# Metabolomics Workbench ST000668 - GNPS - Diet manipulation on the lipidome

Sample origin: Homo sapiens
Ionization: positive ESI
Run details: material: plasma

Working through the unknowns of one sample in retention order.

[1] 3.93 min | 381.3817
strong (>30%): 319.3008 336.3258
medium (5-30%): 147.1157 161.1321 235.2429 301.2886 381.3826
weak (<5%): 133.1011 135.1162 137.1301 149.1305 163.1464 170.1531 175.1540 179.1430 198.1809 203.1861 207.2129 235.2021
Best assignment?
Ion formula probably C24H49N2O+. (p = 0.60).
Peak formulas, by exact mass: 135.1162 = C10H15+ | 147.1157 = C11H15+ | 161.1321 = C12H17+ | 336.3258 = C22H42NO+ | 381.3826 = precursor

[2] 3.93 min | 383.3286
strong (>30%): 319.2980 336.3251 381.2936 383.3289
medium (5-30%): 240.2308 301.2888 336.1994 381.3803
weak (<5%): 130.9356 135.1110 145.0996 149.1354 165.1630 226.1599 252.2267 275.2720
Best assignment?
Ion formula probably C27H43O+. This ion alone may not settle the call. Some main peaks are unassigned, so the spectrum may be mixed.

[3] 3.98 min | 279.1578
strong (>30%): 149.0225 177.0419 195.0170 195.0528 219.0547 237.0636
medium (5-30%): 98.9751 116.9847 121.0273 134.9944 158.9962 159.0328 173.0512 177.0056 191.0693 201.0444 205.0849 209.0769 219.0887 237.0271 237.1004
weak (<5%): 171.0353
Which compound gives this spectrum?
Ion C16H23O4+, likely [M+H]+ of C16H22O4; structure open. Some main peaks are unassigned, so the spectrum may be mixed.

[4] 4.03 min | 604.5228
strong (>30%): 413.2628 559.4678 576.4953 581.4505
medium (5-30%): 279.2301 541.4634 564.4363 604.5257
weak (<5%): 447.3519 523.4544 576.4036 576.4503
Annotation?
Losses from the precursor: C2H4 to 576.4953, C2H7N to 559.4678.

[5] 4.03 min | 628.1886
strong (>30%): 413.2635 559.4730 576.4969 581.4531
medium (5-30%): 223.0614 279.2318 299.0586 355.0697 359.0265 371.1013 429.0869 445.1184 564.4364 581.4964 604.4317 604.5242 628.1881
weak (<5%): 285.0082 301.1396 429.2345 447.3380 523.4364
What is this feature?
Likely siloxane background ion. A better scan would help confirm this. (p = 0.92)

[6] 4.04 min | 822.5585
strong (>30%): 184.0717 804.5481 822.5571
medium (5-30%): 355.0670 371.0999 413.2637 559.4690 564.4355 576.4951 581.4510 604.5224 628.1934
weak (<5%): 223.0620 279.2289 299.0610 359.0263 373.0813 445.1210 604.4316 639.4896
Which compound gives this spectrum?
Likely the lipid PC 38:6;O (C46H80NO9P, [M+H]+). A better scan would help confirm this. (p = 0.77).
Peak formulas, by exact mass: 184.0717 = C9H12O4+• | 413.2637 = C19H42O7P+ | 559.4690 = C36H63O4+ | 564.4355 = C30H63NO6P+ | 576.4951 = C36H66NO4+ | 581.4510 = C31H66O7P+ | 804.5481 = C46H79NO8P+ | 822.5571 = precursor

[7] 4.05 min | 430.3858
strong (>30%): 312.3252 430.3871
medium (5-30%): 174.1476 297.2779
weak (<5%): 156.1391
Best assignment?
Ion formula probably C25H52NO4+. A better scan would help confirm this. (p = 0.73).
Peak formulas, by exact mass: 174.1476 = C9H20NO2+ | 297.2779 = C19H37O2+ | 312.3252 = C20H42NO+ | 430.3871 = precursor

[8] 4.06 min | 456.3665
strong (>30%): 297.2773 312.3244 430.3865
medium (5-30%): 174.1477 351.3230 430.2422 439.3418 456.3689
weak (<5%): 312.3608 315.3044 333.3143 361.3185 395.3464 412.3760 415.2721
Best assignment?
Ion formula probably C26H50NO5+. A better scan would help confirm this. (p = 0.82).
Peak formulas, by exact mass: 174.1477 = C9H20NO2+ | 297.2773 = C19H37O2+ | 312.3244 = C20H42NO+ | 351.3230 = C23H43O2+ | 439.3418 = C26H47O5+ | 456.3689 = precursor
